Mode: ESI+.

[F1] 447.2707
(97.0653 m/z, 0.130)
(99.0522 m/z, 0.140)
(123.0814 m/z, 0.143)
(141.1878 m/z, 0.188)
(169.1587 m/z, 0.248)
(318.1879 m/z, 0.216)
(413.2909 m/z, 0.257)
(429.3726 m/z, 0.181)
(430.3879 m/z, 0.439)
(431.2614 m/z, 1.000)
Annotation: Low-mass fragments fit 169.1587 C11H21O+, 97.0653 C6H9O+. RT = 7.7 min

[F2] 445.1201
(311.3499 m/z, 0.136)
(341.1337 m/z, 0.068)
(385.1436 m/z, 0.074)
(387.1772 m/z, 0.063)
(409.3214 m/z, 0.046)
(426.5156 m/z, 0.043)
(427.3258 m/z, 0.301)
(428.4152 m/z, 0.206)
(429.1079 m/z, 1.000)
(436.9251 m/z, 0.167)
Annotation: Reads as siloxane background ion. A better scan would help confirm this. Estimated probability 0.93. RT = 10.4 min

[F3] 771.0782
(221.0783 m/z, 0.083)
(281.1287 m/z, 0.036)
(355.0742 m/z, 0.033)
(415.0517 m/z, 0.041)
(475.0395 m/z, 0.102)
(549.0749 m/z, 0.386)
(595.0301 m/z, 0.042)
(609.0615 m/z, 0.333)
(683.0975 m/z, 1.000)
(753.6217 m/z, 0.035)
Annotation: Reads as siloxane background ion. A better scan would help confirm this. Estimated probability 0.93. RT = 19.5 min

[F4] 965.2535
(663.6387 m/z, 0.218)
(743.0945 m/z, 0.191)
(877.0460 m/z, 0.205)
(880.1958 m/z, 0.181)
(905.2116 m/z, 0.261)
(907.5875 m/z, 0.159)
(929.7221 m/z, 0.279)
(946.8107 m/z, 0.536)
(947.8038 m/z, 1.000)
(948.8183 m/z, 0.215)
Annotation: Best ion formula, uncertain: C43H49O25+. This ion alone may not settle the call. RT = 24.7 min

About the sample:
Mass spectrometer: LTQ Velos ETD
Method: LC-MS/MS lipidomics positive mode
Run type: blank
Dataset: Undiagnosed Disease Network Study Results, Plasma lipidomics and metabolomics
